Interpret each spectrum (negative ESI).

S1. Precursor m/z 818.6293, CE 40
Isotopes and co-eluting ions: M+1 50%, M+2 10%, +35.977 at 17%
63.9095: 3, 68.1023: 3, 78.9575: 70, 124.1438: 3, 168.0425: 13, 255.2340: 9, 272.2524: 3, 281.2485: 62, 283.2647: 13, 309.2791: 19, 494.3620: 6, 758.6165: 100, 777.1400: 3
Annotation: Tentatively the lipid PC O-36:1 (C44H88NO7P, [M+HCOO]-). Observed at 13.4 min.
Annotated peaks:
494.3620 C25H53NO6P-
309.2791 C20H37O2-
283.2647 C18H35O2-
281.2485 C18H33O2-
168.0425 C4H11NO4P-

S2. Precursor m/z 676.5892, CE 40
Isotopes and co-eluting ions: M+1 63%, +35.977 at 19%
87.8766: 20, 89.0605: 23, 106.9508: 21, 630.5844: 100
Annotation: Ion formula C42H78NO5-; adduct and structure open. Observed at 13.4 min.

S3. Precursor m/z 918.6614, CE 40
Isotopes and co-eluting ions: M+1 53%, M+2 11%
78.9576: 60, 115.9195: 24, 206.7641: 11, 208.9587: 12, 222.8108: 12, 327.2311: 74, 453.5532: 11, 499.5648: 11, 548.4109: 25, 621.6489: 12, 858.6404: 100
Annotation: Ion formula C53H93NO9P-; adduct and structure open. Observed at 13.2 min.

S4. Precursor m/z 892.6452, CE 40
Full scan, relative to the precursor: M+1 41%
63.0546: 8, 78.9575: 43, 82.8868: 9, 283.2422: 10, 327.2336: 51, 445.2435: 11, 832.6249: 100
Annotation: Ion formula C51H91NO9P-; adduct and structure open. Observed at 13.2 min.

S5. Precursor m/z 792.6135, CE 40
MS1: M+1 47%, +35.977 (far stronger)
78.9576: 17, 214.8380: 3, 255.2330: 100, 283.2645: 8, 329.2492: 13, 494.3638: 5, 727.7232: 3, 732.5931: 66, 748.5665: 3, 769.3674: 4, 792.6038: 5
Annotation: Tentatively the lipid PC O-34:0 (C42H86NO7P, [M+HCOO]-). Observed at 13.3 min.
Annotated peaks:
792.6038 C43H87NO9P- (precursor)
283.2645 C18H35O2-
255.2330 C16H31O2-

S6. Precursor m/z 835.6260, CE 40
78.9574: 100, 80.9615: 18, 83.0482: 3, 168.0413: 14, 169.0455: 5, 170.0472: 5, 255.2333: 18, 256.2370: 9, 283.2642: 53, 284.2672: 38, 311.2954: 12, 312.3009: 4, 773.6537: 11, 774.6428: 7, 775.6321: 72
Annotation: Ion formula probably C45H89NO10P-. What was isolated is the M+1 isotope of that ion. The spectrum may be mixed. Observed at 13.5 min.

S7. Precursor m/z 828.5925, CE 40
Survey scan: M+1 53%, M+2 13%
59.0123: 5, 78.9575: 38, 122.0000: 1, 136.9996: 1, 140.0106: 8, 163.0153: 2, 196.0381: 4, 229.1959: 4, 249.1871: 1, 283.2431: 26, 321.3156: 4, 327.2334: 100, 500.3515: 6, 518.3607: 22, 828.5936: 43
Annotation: Likely formula C49H84NO7P ([M-H]-, ion C49H83NO7P-). Likely class: Glycerophospholipids. Observed at 13.3 min.
Annotated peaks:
828.5936 C49H83NO7P- (precursor)
518.3607 C27H53NO6P-
500.3515 C27H51NO5P-
327.2334 C22H31O2-
283.2431 C21H31-
196.0381 C5H11NO5P-
140.0106 C2H7NO4P-

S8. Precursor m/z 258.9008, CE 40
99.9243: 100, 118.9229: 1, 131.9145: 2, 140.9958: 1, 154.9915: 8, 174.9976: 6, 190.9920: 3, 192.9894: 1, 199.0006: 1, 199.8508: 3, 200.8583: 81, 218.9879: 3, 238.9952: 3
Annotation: Reads as inorganic or metal-containing ion. Observed at 13.4 min.

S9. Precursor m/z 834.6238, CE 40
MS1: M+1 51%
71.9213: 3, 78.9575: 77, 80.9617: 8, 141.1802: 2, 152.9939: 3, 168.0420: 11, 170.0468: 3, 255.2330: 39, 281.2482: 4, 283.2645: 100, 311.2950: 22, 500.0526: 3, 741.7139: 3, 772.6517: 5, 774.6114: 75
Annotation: Likely the lipid PC 36:0 (C44H88NO8P, [M+HCOO]-). Observed at 13.6 min.
Annotated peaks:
311.2950 C20H39O2-
283.2645 C18H35O2-
255.2330 C16H31O2-
168.0420 C4H11NO4P-

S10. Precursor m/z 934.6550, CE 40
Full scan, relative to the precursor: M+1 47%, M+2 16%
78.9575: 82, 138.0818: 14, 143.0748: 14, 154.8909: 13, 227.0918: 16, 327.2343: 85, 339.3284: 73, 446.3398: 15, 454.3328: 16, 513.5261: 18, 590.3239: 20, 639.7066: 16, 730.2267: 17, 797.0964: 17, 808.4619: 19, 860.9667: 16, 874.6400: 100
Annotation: Ion formula C53H93NO10P-; adduct and structure open. Observed at 13.5 min.

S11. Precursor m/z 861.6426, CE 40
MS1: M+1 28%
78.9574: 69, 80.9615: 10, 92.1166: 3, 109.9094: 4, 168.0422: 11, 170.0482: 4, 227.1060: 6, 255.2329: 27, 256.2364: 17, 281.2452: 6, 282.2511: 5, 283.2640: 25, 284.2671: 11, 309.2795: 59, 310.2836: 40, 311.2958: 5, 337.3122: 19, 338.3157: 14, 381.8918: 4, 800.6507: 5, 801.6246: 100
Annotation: Likely the lipid PC 38:1 (C46H90NO8P, [M+HCOO]-). What was isolated is the M+1 isotope of that ion. Observed at 13.5 min.

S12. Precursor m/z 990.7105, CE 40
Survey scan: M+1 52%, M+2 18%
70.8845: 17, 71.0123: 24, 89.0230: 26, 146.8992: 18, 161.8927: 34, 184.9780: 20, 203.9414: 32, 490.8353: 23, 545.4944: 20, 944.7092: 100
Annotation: Ion formula probably C53H100NO15-. Observed at 13.5 min.

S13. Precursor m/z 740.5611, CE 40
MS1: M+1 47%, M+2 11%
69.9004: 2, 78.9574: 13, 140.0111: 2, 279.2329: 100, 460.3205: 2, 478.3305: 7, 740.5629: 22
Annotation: Likely the lipid PC O-34:3 (C42H80NO7P, [M-H]-). Observed at 13.2 min.
Annotated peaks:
740.5629 C42H79NO7P- (precursor)
478.3305 C24H49NO6P-
279.2329 C18H31O2-

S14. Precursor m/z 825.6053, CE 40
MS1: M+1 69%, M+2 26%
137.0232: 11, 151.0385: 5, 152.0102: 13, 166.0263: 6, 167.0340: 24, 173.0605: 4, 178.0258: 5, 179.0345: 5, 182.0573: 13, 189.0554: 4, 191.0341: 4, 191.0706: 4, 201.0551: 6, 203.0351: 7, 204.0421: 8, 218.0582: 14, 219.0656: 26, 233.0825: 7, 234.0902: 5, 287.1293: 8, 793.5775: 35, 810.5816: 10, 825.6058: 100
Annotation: Ion formula probably C54H81O6-. Likely class: Prenol lipids. Observed at 13.2 min.
Annotated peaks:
825.6058 C54H81O6- (precursor)
793.5775 C53H77O5- (CH4O lost)
287.1293 C17H19O4-
234.0902 C13H14O4-•
233.0825 C13H13O4-
219.0656 C12H11O4-
218.0582 C12H10O4-•
204.0421 C11H8O4-•
203.0351 C11H7O4-
201.0551 C12H9O3-
191.0706 C11H11O3-
191.0341 C10H7O4-
189.0554 C11H9O3-
182.0573 C9H10O4-•
179.0345 C9H7O4-
173.0605 C11H9O2-
167.0340 C8H7O4-
166.0263 C8H6O4-•

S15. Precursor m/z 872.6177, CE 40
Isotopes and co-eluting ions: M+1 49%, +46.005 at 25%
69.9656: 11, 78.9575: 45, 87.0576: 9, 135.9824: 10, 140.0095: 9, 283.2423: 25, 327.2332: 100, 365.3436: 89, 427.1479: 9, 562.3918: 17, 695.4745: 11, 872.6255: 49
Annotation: Likely formula C51H88NO8P ([M-H]-, ion C51H87NO8P-). Observed at 13.6 min.

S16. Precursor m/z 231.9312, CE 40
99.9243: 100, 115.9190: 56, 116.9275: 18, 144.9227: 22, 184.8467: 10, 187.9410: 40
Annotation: Reads as inorganic or metal-containing ion. Observed at 13.6 min.

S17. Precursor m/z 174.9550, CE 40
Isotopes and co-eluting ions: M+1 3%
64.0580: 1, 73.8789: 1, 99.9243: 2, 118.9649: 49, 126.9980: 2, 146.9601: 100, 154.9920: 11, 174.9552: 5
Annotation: Reads as inorganic or metal-containing ion. A better scan would help confirm this. Observed at 13.4 min.

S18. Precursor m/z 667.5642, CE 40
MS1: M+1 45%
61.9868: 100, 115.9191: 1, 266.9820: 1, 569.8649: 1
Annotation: Reads as inorganic or metal-containing ion. Observed at 13.4 min.

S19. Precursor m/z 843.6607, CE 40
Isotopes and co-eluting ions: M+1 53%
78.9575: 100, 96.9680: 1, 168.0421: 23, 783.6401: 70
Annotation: Ion formula C47H92N2O8P-; adduct and structure open. Much of the strong signal is not assigned to this ion. Observed at 13.4 min.

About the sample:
Organism or sample type: Mus musculus
MS platform: Thermo Q Exactive Plus Orbitrap
Sample: treatment: transverse aortic constriction; material: heart; genotype: Fgf21 floxed control (wild type); time: 2 weeks post-surgery; method: negative ion mode, reversed phase C18; chromatography: Reversed phase; ACQUITY UPLC CSH C18 (100 x 2.1mm,1.7um)
Dataset: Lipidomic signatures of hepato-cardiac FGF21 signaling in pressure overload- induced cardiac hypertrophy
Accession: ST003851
